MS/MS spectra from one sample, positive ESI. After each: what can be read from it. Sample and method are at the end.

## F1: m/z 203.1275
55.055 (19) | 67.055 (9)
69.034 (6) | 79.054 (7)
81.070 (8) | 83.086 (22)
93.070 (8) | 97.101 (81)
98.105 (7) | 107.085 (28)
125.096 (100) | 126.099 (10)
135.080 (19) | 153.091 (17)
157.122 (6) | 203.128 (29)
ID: [M+H]+ of C10H18O4; best candidate, uncertain: COC(=O)CCCCCCCC(=O)O. RT = 3.5 min.
Fragment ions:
  203.128 = C10H19O4+ (precursor)
  157.122 = C9H17O2+ (CH2O2 lost)
  153.091 = C9H13O2+ (CH6O2 lost)
  135.080 = C9H11O+ (CH8O3 lost)
  125.096 = C8H13O+ (C2H6O3 lost)
  107.085 = C8H11+ (C2H8O4 lost)
  97.101 = C7H13+
  93.070 = C7H9+
  83.086 = C6H11+
  81.070 = C6H9+
  79.054 = C6H7+
  69.034 = C4H5O+
  67.055 = C5H7+
  55.055 = C4H7+
Candidates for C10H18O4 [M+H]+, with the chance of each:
  COC(=O)CCCCCCCC(=O)O (0.66)
  Sebacic acid, O=C(O)CCCCCCCCC(=O)O (0.09)
  not listed (0.25)

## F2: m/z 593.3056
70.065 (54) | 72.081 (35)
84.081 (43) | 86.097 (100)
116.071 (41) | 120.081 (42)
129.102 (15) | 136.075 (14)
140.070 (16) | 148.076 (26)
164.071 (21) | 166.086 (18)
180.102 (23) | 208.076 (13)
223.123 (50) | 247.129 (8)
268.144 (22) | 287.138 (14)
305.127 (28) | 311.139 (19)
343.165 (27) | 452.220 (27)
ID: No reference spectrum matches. Ranked ion formulas (unconfirmed): C30H45N2O10+ 0.31. Small ions: 120.081 C8H10N+, 116.071 C5H10NO2+, 86.097 C5H12N+, 84.081 C5H10N+, 72.081 C4H10N+, 70.065 C4H8N+. RT = 2.8 min

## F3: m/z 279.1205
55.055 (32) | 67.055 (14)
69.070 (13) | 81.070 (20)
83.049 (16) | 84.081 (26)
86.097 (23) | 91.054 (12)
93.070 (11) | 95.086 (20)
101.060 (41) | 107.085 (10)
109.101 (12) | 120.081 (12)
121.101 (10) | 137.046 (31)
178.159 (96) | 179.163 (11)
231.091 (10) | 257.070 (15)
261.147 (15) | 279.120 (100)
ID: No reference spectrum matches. Formula: undetermined. Small ions: 120.081 C8H10N+, 109.101 C8H13+, 107.085 C8H11+, 95.086 C7H11+, 93.070 C7H9+, 91.054 C7H7+, 86.097 C5H12N+, 84.081 C5H10N+, 81.070 C6H9+, 69.070 C5H9+, 67.055 C5H7+, 55.055 C4H7+. RT = 2.9 min

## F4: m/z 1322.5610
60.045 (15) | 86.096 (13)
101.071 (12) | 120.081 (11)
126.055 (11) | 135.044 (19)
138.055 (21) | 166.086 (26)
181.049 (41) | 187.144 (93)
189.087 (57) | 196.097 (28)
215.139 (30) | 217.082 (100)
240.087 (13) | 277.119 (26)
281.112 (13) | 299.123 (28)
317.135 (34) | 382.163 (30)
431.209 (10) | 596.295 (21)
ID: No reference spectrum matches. Formula: undetermined. Small ions: 120.081 C8H10N+, 101.071 C4H9N2O+, 86.096 C5H12N+, 60.045 C2H6NO+. RT = 2.4 min

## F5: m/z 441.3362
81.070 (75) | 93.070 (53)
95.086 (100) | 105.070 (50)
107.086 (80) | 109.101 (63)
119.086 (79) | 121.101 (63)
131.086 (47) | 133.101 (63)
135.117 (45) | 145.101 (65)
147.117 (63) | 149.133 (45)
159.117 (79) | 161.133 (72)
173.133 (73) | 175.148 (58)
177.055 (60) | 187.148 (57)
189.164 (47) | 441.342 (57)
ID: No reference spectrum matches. Ranked ion formulas (unconfirmed): C29H45O3+ 0.80. Assuming C29H45O3+: assigned ions: 189.164 C14H21+, 187.148 C14H19+, 177.055 C10H9O3+, 175.148 C13H19+, 173.133 C13H17+, 161.133 C12H17+, 159.117 C12H15+, 149.133 C11H17+, 147.117 C11H15+, 145.101 C11H13+, 135.117 C10H15+, 131.086 C10H11+, 119.086 C9H11+, 109.101 C8H13+, 107.086 C8H11+, 105.070 C8H9+, 95.086 C7H11+, 93.070 C7H9+, 81.070 C6H9+. RT = 3.7 min

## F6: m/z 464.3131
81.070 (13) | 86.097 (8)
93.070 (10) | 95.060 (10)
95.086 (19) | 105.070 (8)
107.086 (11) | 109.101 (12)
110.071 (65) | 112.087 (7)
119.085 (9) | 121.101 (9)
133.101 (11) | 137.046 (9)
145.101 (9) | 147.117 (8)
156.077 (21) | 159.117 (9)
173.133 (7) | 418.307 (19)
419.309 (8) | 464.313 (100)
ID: Ion formula probably C23H47NO6P+. The call may need more than this one scan. RT = 3.7 min.
Fragment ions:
  464.313 = C23H47NO6P+ (precursor)
  418.307 = C22H45NO4P+ (CH2O2 lost)
  173.133 = C13H17+
  159.117 = C12H15+
  147.117 = C11H15+
  145.101 = C11H13+
  119.085 = C9H11+
  109.101 = C8H13+
  107.086 = C8H11+
  105.070 = C8H9+
  95.086 = C7H11+
  93.070 = C7H9+
  86.097 = C5H12N+
  81.070 = C6H9+

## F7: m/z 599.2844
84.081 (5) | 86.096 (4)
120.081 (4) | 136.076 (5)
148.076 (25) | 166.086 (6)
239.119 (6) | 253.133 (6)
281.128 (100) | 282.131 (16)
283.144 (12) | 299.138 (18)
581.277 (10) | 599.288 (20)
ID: C34H39N4O6+; most likely C34H38N4O6 as [M+H]+. No structure assigned. RT = 3.6 min.
Fragment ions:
  599.288 = C34H39N4O6+ (precursor)
  581.277 = C34H37N4O5+ (H2O lost)
  299.138 = C17H19N2O3+
  283.144 = C17H19N2O2+
  281.128 = C17H17N2O2+
  253.133 = C16H17N2O+
  239.119 = C15H15N2O+
  166.086 = C9H12NO2+
  148.076 = C9H10NO+
  136.076 = C8H10NO+
  120.081 = C8H10N+
  86.096 = C5H12N+
  84.081 = C5H10N+

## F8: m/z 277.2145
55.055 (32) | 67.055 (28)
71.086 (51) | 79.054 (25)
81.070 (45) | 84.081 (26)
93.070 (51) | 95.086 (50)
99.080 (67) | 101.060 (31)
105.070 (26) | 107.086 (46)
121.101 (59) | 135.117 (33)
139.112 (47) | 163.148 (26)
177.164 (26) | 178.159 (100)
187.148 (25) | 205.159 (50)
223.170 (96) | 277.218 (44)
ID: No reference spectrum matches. Formula: undetermined. Small ions: 163.148 C12H19+, 135.117 C10H15+, 107.086 C8H11+, 105.070 C8H9+, 95.086 C7H11+, 93.070 C7H9+, 84.081 C5H10N+, 81.070 C6H9+, 79.054 C6H7+, 71.086 C5H11+, 67.055 C5H7+, 55.055 C4H7+. RT = 3.0 min

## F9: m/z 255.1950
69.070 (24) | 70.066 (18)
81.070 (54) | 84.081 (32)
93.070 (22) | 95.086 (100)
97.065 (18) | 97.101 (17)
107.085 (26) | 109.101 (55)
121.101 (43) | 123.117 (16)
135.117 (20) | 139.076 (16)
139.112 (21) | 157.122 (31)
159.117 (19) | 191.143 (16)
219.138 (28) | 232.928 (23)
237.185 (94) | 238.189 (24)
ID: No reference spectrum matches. Formula: undetermined. Precursor loses H2O to 237.185. Small ions: 135.117 C10H15+, 123.117 C9H15+, 109.101 C8H13+, 107.085 C8H11+, 97.101 C7H13+, 95.086 C7H11+, 93.070 C7H9+, 81.070 C6H9+, 69.070 C5H9+. RT = 2.9 min

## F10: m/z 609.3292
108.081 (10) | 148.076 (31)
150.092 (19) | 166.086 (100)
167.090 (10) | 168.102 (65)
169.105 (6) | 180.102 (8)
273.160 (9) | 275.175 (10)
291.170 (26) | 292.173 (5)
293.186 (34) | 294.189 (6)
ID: C33H45N4O7+; most likely C33H44N4O7 as [M+H]+. No structure assigned. RT = 3.9 min.
Fragment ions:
  293.186 = C16H25N2O3+
  291.170 = C16H23N2O3+
  275.175 = C16H23N2O2+
  273.160 = C16H21N2O2+
  180.102 = C10H14NO2+
  168.102 = C9H14NO2+
  166.086 = C9H12NO2+
  150.092 = C9H12NO+
  148.076 = C9H10NO+
  108.081 = C7H10N+
Candidates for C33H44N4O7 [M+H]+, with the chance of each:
  CCC1=C(C)C(Cc2[nH]c(Cc3[nH]c(CC4NC(=O)C(C)=C4CCO)c(C)c3CCC(=O)O)c(CCC(=O)O)c2C)NC1=O (0.10)
  not listed (0.90)

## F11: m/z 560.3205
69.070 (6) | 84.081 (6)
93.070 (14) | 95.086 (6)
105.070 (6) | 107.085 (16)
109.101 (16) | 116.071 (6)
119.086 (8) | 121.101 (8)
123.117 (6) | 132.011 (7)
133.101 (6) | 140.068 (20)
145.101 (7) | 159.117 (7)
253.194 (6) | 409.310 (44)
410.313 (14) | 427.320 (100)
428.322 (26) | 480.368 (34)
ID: The ion is C28H50NO8S+. RT = 4.6 min

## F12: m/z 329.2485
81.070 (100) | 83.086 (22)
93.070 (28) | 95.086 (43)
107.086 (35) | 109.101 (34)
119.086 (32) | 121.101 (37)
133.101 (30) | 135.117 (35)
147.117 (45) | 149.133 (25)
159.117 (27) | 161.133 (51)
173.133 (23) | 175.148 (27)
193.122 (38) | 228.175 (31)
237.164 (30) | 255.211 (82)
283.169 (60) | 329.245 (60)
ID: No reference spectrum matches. Formula: undetermined. Small ions: 173.133 C13H17+, 161.133 C12H17+, 159.117 C12H15+, 149.133 C11H17+, 147.117 C11H15+, 135.117 C10H15+, 119.086 C9H11+, 109.101 C8H13+, 107.086 C8H11+, 95.086 C7H11+, 93.070 C7H9+, 83.086 C6H11+, 81.070 C6H9+. RT = 4.0 min

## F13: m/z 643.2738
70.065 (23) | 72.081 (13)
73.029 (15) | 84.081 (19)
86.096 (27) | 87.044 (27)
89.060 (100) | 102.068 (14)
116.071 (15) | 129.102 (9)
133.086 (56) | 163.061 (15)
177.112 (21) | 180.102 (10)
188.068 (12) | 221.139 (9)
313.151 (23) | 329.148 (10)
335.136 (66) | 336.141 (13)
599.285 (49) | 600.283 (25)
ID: C33H40N4NaO8+; most likely C33H40N4O8 as [M+Na]+. No structure assigned. RT = 3.2 min.
Fragment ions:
  599.285 = C32H40N4NaO6+ (CO2 lost)
  188.068 = C9H11NNaO2+
  180.102 = C10H14NO2+
  129.102 = C6H13N2O+
  116.071 = C5H10NO2+
  87.044 = C4H7O2+
  86.096 = C5H12N+
  84.081 = C5H10N+
  73.029 = C3H5O2+
  72.081 = C4H10N+
  70.065 = C4H8N+

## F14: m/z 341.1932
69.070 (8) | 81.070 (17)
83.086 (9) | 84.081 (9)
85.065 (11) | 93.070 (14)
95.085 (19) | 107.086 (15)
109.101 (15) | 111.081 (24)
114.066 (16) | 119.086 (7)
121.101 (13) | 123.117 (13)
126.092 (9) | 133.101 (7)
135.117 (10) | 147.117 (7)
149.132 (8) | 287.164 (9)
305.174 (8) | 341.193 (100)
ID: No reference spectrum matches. Formula: undetermined. Small ions: 149.132 C11H17+, 147.117 C11H15+, 135.117 C10H15+, 123.117 C9H15+, 119.086 C9H11+, 109.101 C8H13+, 107.086 C8H11+, 95.085 C7H11+, 93.070 C7H9+, 84.081 C5H10N+, 83.086 C6H11+, 81.070 C6H9+, 69.070 C5H9+. RT = 3.2 min

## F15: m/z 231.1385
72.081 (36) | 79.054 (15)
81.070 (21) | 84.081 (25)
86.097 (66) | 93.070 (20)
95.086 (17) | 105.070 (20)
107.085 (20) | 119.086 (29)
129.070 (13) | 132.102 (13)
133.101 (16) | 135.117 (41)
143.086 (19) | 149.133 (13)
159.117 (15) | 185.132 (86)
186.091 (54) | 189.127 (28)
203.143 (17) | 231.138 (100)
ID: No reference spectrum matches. Formula: undetermined. Precursor loses CO to 203.143, C2H2O to 189.127, CH2O2 to 185.132. Small ions: 159.117 C12H15+, 149.133 C11H17+, 143.086 C11H11+, 135.117 C10H15+, 129.070 C10H9+, 119.086 C9H11+, 107.085 C8H11+, 105.070 C8H9+, 95.086 C7H11+, 93.070 C7H9+, 86.097 C5H12N+, 84.081 C5H10N+, 81.070 C6H9+, 79.054 C6H7+, 72.081 C4H10N+. RT = 2.5 min

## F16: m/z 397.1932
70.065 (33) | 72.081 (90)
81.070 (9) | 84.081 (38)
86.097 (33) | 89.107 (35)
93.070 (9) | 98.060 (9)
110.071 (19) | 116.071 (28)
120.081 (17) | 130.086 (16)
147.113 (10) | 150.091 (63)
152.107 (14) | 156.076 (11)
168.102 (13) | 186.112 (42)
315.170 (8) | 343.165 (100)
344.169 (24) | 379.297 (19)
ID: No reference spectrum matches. Formula: undetermined. Small ions: 156.076 C6H10N3O2+, 120.081 C8H10N+, 116.071 C5H10NO2+, 93.070 C7H9+, 89.107 C4H13N2+, 86.097 C5H12N+, 84.081 C5H10N+, 81.070 C6H9+, 72.081 C4H10N+, 70.065 C4H8N+. RT = 2.4 min

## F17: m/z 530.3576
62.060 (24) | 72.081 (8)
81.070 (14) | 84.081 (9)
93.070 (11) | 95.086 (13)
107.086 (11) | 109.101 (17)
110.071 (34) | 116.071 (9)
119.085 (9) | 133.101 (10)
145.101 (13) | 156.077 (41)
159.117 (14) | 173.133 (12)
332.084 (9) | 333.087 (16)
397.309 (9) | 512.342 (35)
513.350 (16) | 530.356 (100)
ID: Tentatively His-CDCA, CC(CCC(=O)NC(Cc1cnc[nH]1)C(=O)O)C1CCC2C3C(O)CC4CC(O)CCC4(C)C3CCC12C or a related isomer (C30H47N3O5, [M+H]+). RT = 3.8 min.
Fragment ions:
  530.356 = C30H48N3O5+ (precursor)
  397.309 = C27H41O2+
  173.133 = C13H17+
  159.117 = C12H15+
  156.077 = C6H10N3O2+
  145.101 = C11H13+
  119.085 = C9H11+
  116.071 = C5H10NO2+
  110.071 = C5H8N3+
  109.101 = C8H13+
  107.086 = C8H11+
  95.086 = C7H11+
  93.070 = C7H9+
  84.081 = C5H10N+
  81.070 = C6H9+
  72.081 = C4H10N+
  62.060 = C2H8NO+

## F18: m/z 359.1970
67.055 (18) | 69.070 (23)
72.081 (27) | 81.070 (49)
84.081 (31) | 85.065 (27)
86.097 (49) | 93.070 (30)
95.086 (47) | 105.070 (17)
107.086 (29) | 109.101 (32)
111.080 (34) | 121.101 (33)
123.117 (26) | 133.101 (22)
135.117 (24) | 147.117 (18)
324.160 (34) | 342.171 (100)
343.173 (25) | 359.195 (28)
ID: C20H27N2O4+; most likely C20H26N2O4 as [M+H]+. No structure assigned. A better scan would help confirm this. RT = 3.0 min.
Fragment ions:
  359.195 = C20H27N2O4+ (precursor)
  342.171 = C20H24NO4+ (NH3 lost)
  324.160 = C20H22NO3+ (H2O + NH3 lost)
  147.117 = C11H15+
  135.117 = C10H15+
  123.117 = C9H15+
  111.080 = C7H11O+
  109.101 = C8H13+
  107.086 = C8H11+
  105.070 = C8H9+
  95.086 = C7H11+
  93.070 = C7H9+
  86.097 = C5H12N+
  85.065 = C5H9O+
  84.081 = C5H10N+
  81.070 = C6H9+
  72.081 = C4H10N+
  69.070 = C5H9+
  67.055 = C5H7+
Candidates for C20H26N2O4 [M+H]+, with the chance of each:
  O=C(O)CCCCCCCC1NC(C(=O)O)Cc2c1[nH]c1ccccc21 (in silico) (0.16)
  not listed (0.84)

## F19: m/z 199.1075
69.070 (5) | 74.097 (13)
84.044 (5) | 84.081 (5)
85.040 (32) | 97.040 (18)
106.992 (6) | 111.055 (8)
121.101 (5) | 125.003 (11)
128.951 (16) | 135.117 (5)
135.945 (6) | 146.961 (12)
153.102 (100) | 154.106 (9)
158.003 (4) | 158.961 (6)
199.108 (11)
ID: C9H15N2O3+; most likely C9H14N2O3 as [M+H]+. No structure assigned. RT = 2.3 min.
Fragment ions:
  199.108 = C9H15N2O3+ (precursor)
  153.102 = C8H13N2O+ (CH2O2 lost)
  111.055 = C5H7N2O+ (C4H8O2 lost)
  97.040 = C4H5N2O+
  85.040 = C3H5N2O+
  84.081 = C5H10N+
  84.044 = C4H6NO+
  74.097 = C4H12N+
  69.070 = C5H9+

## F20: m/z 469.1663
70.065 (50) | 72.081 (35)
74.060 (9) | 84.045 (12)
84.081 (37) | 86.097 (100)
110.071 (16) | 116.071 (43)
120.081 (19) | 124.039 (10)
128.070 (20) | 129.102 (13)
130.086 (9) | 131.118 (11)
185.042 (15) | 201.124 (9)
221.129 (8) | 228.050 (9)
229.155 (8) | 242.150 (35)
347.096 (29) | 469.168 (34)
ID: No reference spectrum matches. Ranked ion formulas (unconfirmed): C17H29N2O13+ 0.37. Small ions: 131.118 C6H15N2O+, 120.081 C8H10N+, 116.071 C5H10NO2+, 86.097 C5H12N+, 84.081 C5H10N+, 84.045 C4H6NO+, 74.060 C3H8NO+, 72.081 C4H10N+, 70.065 C4H8N+. RT = 2.4 min

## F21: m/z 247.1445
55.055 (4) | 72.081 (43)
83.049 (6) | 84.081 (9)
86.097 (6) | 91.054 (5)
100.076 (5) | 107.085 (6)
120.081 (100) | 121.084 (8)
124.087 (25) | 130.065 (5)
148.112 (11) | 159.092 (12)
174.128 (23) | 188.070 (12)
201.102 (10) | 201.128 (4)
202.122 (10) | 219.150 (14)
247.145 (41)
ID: Ion formula probably C14H19N2O2+. RT = 2.5 min.
Fragment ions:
  247.145 = C14H19N2O2+ (precursor)
  219.150 = C13H19N2O+ (CO lost)
  202.122 = C13H16NO+ (CH3NO lost)
  201.102 = C12H13N2O+ (C2H6O lost)
  188.070 = C11H10NO2+ (C3H9N lost)
  174.128 = C12H16N+ (C2H3NO2 lost)
  159.092 = C10H11N2+ (C4H8O2 lost)
  148.112 = C10H14N+ (C4H5NO2 lost)
  130.065 = C9H8N+
  120.081 = C8H10N+
  107.085 = C8H11+
  100.076 = C5H10NO+
  91.054 = C7H7+
  86.097 = C5H12N+
  84.081 = C5H10N+
  83.049 = C5H7O+
  72.081 = C4H10N+
  55.055 = C4H7+

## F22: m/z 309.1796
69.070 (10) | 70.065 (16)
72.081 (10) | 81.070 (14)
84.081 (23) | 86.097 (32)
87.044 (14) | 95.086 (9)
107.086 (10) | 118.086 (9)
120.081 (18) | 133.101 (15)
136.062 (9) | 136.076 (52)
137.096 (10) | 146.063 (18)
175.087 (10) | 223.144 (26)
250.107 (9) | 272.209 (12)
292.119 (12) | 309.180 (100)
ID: C16H25N2O4+; most likely C16H24N2O4 as [M+H]+. No structure assigned. A better scan would help confirm this. RT = 2.4 min.
Fragment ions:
  309.180 = C16H25N2O4+ (precursor)
  250.107 = C13H16NO4+ (C3H9N lost)
  223.144 = C12H19N2O2+ (C4H6O2 lost)
  175.087 = C10H11N2O+
  137.096 = C9H13O+
  136.076 = C8H10NO+
  120.081 = C8H10N+
  118.086 = C5H12NO2+
  107.086 = C8H11+
  95.086 = C7H11+
  87.044 = C4H7O2+
  86.097 = C5H12N+
  84.081 = C5H10N+
  81.070 = C6H9+
  72.081 = C4H10N+
  70.065 = C4H8N+
  69.070 = C5H9+
Candidates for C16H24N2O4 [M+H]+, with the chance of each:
  COC(=O)C(CC(C)C)NC(=O)C(N)Cc1ccc(O)cc1 (in silico) (0.17)
  not listed (0.83)

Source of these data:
Species: Mus musculus
MS platform: Q Exactive
Preparation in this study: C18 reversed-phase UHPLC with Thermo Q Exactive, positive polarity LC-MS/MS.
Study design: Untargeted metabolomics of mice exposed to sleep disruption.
Strain: C57BL/6N
Treatment: sleep disruption (group not specified)
Method: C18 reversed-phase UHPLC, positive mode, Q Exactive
Project: ONR MouseStudy
